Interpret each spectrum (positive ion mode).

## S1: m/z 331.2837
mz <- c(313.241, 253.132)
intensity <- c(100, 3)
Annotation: Ion formula probably C19H39O4+. A better scan would help confirm this. Some main peaks are unassigned, so the spectrum may be mixed. RT = 4760 s Collision energy 35.

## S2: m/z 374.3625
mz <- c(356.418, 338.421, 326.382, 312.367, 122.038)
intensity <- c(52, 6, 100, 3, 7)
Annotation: Ion formula probably C22H48NO3+. A better scan would help confirm this. Some main peaks are unassigned, so the spectrum may be mixed. RT = 4763 s Collision energy 35.

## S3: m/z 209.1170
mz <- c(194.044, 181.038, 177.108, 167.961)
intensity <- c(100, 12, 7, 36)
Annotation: Ion formula probably C12H17O3+. Some main peaks are unassigned, so the spectrum may be mixed. RT = 4768 s Collision energy 35.

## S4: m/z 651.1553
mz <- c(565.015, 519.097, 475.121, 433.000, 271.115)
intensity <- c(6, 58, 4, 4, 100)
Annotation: The ion is C29H31O17+. A better scan would help confirm this. RT = 4769 s Collision energy 35.

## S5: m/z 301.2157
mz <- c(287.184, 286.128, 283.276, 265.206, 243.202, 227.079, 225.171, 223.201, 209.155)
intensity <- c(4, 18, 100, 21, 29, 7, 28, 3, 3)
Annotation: Ion formula probably C20H29O2+. A better scan would help confirm this. Some main peaks are unassigned, so the spectrum may be mixed. RT = 4770 s Collision energy 35.

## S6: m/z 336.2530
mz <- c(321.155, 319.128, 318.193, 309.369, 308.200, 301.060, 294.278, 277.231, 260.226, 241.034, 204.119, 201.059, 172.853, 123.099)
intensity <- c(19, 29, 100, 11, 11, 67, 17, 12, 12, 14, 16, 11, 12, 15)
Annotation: Ion formula probably C20H34NO3+. Some main peaks are unassigned, so the spectrum may be mixed. RT = 4773 s Collision energy 35.

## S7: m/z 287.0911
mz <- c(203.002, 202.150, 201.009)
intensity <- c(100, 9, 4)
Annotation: The ion is C16H15O5+. A better scan would help confirm this. Some main peaks are unassigned, so the spectrum may be mixed. RT = 4779 s Collision energy 35.

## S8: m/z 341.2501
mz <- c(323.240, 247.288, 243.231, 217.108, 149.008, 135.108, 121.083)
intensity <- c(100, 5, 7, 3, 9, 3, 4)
ion <- c("C20H35OS+ (H2O lost)", NA, "C15H31O2+ (C5H6S lost)", NA, NA, NA, NA)
Annotation: Ion formula probably C20H37O2S+. A better scan would help confirm this. (p = 0.73). RT = 4783 s Collision energy 35.
Chance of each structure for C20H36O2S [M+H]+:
- 0.11 2-[(9Z,12Z)-octadeca-9,12-dienyl]sulfanylacetic acid, CCCCCC=CCC=CCCCCCCCCSCC(=O)O
- 0.89 not listed

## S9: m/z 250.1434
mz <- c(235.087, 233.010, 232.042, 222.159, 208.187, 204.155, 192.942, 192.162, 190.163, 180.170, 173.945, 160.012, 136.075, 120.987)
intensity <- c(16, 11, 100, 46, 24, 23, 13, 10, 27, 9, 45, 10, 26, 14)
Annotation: Ion formula probably C14H20NO3+. A better scan would help confirm this. Some main peaks are unassigned, so the spectrum may be mixed. RT = 4784 s Collision energy 35.

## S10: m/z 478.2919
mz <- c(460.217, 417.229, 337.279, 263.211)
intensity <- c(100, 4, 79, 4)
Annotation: Ion formula probably C23H45NO7P+. A better scan would help confirm this. Some main peaks are unassigned, so the spectrum may be mixed. RT = 4792 s Collision energy 35.

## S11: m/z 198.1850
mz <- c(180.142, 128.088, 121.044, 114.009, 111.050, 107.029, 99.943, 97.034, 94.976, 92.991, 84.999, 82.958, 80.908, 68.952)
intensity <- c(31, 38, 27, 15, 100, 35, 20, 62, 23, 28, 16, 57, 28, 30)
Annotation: Ion formula probably C12H24NO+. Some main peaks are unassigned, so the spectrum may be mixed. RT = 4792 s Collision energy 35.

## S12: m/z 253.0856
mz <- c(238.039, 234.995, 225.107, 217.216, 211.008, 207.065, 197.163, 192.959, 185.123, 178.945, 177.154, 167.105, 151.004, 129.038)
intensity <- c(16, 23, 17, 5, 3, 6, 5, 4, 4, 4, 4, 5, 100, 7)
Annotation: Ion formula probably C16H13O3+. A better scan would help confirm this. Some main peaks are unassigned, so the spectrum may be mixed. RT = 4796 s Collision energy 35.

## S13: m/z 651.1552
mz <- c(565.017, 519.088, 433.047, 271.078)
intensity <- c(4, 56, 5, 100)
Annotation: The ion is C29H31O17+. A better scan would help confirm this. RT = 4799 s Collision energy 35.

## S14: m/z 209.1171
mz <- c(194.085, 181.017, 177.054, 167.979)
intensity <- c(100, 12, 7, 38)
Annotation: Ion formula probably C12H17O3+. Some main peaks are unassigned, so the spectrum may be mixed. RT = 4801 s Collision energy 35.

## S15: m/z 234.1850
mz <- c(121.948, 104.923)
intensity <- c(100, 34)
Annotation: The ion is C15H24NO+. A better scan would help confirm this. Some main peaks are unassigned, so the spectrum may be mixed. RT = 4808 s Collision energy 35.

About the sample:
Listed for the study as a whole: Petroselinum crispum, blank sample
MS platform: LTQ-FT (Thermo Fisher Scientific)
Sample metadata: cultivar: Paramount; organism: Petroselinum crispum; treatment: greenhouse grown, 34S labeled; tissue: shoot
Dataset: LC-MS analysis of parsley
Accession: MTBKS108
